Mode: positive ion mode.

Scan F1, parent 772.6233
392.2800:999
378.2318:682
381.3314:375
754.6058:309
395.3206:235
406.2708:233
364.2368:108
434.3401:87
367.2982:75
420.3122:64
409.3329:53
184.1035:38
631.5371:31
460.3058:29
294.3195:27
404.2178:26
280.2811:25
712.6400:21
Ion formula probably C44H87NO7P+. This scan alone may not settle the call. Elutes at 24.5 min.

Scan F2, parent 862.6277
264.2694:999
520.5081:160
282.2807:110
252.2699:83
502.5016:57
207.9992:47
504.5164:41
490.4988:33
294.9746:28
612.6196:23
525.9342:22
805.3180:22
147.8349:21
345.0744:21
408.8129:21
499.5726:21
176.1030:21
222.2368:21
A weak lead: Hex2Cer 34:1;O2, C46H87NO13, [M+H]+. (p = 0.68). Elutes at 18.5 min.
Annotated peaks: 504.5164: C34H66NO+ | 502.5016: C34H64NO+ | 282.2807: C18H36NO+ | 264.2694: C18H34N+ | 252.2699: C17H34N+

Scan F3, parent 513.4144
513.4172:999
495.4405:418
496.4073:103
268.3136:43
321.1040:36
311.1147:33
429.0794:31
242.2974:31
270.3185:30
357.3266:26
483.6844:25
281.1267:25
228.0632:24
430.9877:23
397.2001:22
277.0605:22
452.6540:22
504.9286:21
Ion formula probably C28H58NaO6+. Another ion of the same compound would help confirm this. Elutes at 13.6 min.

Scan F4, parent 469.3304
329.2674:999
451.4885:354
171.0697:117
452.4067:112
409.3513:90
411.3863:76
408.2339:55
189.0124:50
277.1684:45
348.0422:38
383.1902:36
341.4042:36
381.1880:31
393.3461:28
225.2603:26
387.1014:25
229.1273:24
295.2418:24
Ion formula probably C28H46NaO4+. This scan alone may not settle the call. Elutes at 16.6 min.

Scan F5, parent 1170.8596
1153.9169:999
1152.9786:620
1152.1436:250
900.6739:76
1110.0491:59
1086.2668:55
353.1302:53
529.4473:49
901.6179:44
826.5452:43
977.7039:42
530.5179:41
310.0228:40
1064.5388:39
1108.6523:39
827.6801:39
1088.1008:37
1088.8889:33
Ion formula probably C58H122NO21+. What was isolated is the M+2 isotope of that ion. Elutes at 10.8 min.

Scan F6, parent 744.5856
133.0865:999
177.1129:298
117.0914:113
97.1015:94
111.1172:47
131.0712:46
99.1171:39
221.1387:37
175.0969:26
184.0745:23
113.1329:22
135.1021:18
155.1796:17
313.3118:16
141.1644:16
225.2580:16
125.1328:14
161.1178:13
Tentatively CCCCCCCCCCCCCCCCOCCOCCOCCOCCOCCOCCOCCOCCOCCOCCOCCO or a related isomer (C38H78O12, [M+NH4]+). Class: Organooxygen compounds. (p = 0.62). Elutes at 10.0 min.
Annotated peaks: 177.1129: C8H17O4+ | 133.0865: C6H13O3+ | 131.0712: C6H11O3+ | 117.0914: C6H13O2+ | 111.1172: C8H15+ | 97.1015: C7H13+
Chance of each structure for C38H78O12 [M+NH4]+: CCCCCCCCCCCCCCCCOCCOCCOCCOCCOCCOCCOCCOCCOCCOCCOCCO (62%) | other (38%)

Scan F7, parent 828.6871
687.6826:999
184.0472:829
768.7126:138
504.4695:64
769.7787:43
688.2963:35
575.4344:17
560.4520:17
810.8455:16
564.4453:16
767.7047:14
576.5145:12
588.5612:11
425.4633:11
Ion formula probably C48H95NO7P+. Elutes at 24.8 min.

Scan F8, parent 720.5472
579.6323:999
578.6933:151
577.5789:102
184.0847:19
Ion formula probably C39H77NO8P+. What was isolated is the M+2 isotope of that ion. Elutes at 21.0 min.

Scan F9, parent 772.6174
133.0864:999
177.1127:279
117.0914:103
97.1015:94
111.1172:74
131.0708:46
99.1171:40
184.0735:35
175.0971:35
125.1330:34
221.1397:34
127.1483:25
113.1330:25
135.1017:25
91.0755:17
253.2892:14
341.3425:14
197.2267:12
Tentatively CCCCCCCCCCCCCCCCCCOCCOCCOCCOCCOCCOCCOCCOCCOCCOCCOCCO or a related isomer (C40H82O12, [M+NH4]+). Class: Organooxygen compounds. (p = 0.60). Elutes at 12.0 min.
Annotated peaks: 177.1127: C8H17O4+ | 133.0864: C6H13O3+ | 131.0708: C6H11O3+ | 117.0914: C6H13O2+ | 111.1172: C8H15+ | 99.1171: C7H15+ | 97.1015: C7H13+
Chance of each structure for C40H82O12 [M+NH4]+: CCCCCCCCCCCCCCCCCCOCCOCCOCCOCCOCCOCCOCCOCCOCCOCCOCCO (60%) | other (40%)

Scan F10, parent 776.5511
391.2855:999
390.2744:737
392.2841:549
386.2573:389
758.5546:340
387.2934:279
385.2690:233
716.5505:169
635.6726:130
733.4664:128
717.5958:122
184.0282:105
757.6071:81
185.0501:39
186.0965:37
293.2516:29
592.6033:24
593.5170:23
Ion formula probably C45H77NO7P+. What was isolated is the M+2 isotope of that ion. Elutes at 19.9 min.

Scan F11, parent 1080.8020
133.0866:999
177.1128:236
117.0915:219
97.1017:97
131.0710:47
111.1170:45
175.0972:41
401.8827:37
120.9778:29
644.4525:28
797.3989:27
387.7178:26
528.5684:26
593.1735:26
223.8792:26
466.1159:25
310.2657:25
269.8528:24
C54H114NO19+; most likely C54H110O19 as [M+NH4]+. No structure assigned. Class: Organooxygen compounds. (p = 0.87). Elutes at 10.9 min.
Annotated peaks: 177.1128: C8H17O4+ | 175.0972: C8H15O4+ | 133.0866: C6H13O3+ | 131.0710: C6H11O3+ | 117.0915: C6H13O2+ | 111.1170: C8H15+ | 97.1017: C7H13+
Chance of each structure for C54H110O19 [M+NH4]+: CCCCCCCCCCCCCCCCCCOCCOCCOCCOCCOCCOCCOCCOCCOCCOCCOCCOCCOCCOCCOCCOCCOCCOCCO (50%) | other (50%)

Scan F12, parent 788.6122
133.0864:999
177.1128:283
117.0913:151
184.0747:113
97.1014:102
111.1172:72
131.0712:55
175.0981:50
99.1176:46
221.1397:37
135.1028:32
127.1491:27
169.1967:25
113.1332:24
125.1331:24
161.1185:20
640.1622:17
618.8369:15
Tentatively CCCCCCCCCCCCCCCCOCCOCCOCCOCCOCCOCCOCCOCCOCCOCCOCCOCCO or a related isomer (C40H82O13, [M+NH4]+). Class: Organooxygen compounds. (p = 0.56). Elutes at 9.8 min.
Annotated peaks: 184.0747: C9H12O4+• | 177.1128: C8H17O4+ | 175.0981: C8H15O4+ | 133.0864: C6H13O3+ | 131.0712: C6H11O3+ | 117.0913: C6H13O2+ | 111.1172: C8H15+ | 99.1176: C7H15+ | 97.1014: C7H13+
Chance of each structure for C40H82O13 [M+NH4]+: CCCCCCCCCCCCCCCCOCCOCCOCCOCCOCCOCCOCCOCCOCCOCCOCCOCCO (56%) | CCCCCCCCC(CCCCCC)COCCOCCOCCOCCOCCOCCOCCOCCOCCOCCOCCOCCO (4%) | other (40%)

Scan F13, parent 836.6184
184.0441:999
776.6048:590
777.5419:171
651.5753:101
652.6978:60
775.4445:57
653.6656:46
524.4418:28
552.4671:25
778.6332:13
Ion formula probably C48H87NO8P+. This scan alone may not settle the call. (p = 0.72). Elutes at 21.0 min.
Annotated peaks: 651.5753: C44H75O3+

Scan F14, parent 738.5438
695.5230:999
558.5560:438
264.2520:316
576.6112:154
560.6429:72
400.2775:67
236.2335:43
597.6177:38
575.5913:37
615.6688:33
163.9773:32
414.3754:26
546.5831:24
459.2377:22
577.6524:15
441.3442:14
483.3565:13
C40H78NNaO7P+; most likely C40H78NO7P as [M+Na]+. No structure assigned. Class: Glycerophospholipids. This scan alone may not settle the call. (p = 0.89). Elutes at 22.6 min.
Annotated peaks: 576.6112: C39H78NO+

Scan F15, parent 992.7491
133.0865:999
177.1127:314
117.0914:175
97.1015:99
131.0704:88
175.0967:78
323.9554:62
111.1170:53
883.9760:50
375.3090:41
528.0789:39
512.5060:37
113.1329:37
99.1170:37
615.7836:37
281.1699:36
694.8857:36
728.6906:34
C50H106NO17+; most likely C50H102O17 as [M+NH4]+. No structure assigned. (p = 0.87). Elutes at 11.2 min.
Annotated peaks: 177.1127: C8H17O4+ | 175.0967: C8H15O4+ | 133.0865: C6H13O3+ | 131.0704: C6H11O3+ | 117.0914: C6H13O2+ | 111.1170: C8H15+ | 97.1015: C7H13+
Chance of each structure for C50H102O17 [M+NH4]+: CCCCCCCCCCCCCCCCCCOCCOCCOCCOCCOCCOCCOCCOCCOCCOCCOCCOCCOCCOCCOCCOCCO (50%) | CC(C)CCCCCCCCCCCCCCCOCCOCCOCCOCCOCCOCCOCCOCCOCCOCCOCCOCCOCCOCCOCCOCCO (5%) | other (45%)

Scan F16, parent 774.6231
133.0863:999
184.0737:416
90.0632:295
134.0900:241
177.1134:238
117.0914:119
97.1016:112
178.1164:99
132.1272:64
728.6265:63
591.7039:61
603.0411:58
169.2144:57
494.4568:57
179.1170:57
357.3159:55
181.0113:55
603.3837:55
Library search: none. No formula scored well. Low-mass fragments fit 133.0863 C6H13O3+, 117.0914 C6H13O2+, 97.1016 C7H13+. Possible markers: 133.0863 (polyethylene glycol unit). Elutes at 12.1 min.

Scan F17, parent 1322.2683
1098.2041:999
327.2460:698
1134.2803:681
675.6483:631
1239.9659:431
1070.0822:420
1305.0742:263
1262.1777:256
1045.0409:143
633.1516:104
Composition C84H166N2NaO6+; not identified further. Another ion of the same compound would help confirm this. Elutes at 25.5 min.

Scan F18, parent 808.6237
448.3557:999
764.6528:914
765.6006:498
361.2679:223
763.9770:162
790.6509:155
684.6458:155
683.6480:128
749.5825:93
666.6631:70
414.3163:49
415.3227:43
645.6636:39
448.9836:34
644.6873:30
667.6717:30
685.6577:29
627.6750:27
Ion formula probably C47H87NO7P+. Elutes at 24.2 min.

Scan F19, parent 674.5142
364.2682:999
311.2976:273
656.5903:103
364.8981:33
Ion formula probably C37H73NO7P+. This scan alone may not settle the call. Elutes at 20.3 min.

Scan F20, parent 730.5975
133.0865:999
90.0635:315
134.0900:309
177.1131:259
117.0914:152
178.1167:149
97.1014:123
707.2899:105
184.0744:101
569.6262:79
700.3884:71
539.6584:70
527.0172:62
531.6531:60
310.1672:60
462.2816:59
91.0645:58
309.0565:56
C38H82NO11+; most likely C38H78O11 as [M+NH4]+. No structure assigned. What was isolated is the M+2 isotope of that ion. (p = 0.72). Elutes at 12.2 min.

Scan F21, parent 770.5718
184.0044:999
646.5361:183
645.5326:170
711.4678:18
A weak lead: PE 38:3, C43H80NO8P, [M+H]+. (p = 0.53). Elutes at 18.3 min.
Annotated peaks: 646.5361: C40H73NO3P+

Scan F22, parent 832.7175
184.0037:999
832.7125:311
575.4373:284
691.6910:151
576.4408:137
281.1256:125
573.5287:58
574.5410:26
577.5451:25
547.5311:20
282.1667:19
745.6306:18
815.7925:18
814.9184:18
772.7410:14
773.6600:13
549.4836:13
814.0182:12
Ion formula probably C48H99NO7P+. This scan alone may not settle the call. Elutes at 25.9 min.

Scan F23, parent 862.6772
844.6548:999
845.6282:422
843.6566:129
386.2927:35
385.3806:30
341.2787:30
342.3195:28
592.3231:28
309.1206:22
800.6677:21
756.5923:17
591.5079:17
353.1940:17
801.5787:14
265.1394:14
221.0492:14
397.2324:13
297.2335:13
Ion formula probably C44H94NO14+. What was isolated is the M+2 isotope of that ion. Elutes at 11.6 min.

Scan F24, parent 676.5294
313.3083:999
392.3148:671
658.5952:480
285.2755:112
Ion formula probably C37H75NO7P+. This scan alone may not settle the call. Elutes at 21.7 min.

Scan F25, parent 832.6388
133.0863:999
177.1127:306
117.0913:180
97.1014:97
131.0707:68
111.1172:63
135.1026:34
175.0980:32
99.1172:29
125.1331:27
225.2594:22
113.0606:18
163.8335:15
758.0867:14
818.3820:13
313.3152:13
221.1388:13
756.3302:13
Tentatively CCCCCCCCCCCCCCCCOCCOCCOCCOCCOCCOCCOCCOCCOCCOCCOCCOCCOCCO or a related isomer (C42H86O14, [M+NH4]+). Class: Organooxygen compounds. (p = 0.56). Elutes at 9.7 min.
Annotated peaks: 177.1127: C8H17O4+ | 133.0863: C6H13O3+ | 131.0707: C6H11O3+ | 117.0913: C6H13O2+ | 111.1172: C8H15+ | 97.1014: C7H13+
Chance of each structure for C42H86O14 [M+NH4]+: CCCCCCCCCCCCCCCCOCCOCCOCCOCCOCCOCCOCCOCCOCCOCCOCCOCCOCCO (56%) | other (44%)

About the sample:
Source: Homo sapiens
Acquired on: LTQ Orbitrap Velos
Sample metadata: time: 48 h; material: cells; strain: HEK293T; treatment: viral protein orf6 plasmid
Study: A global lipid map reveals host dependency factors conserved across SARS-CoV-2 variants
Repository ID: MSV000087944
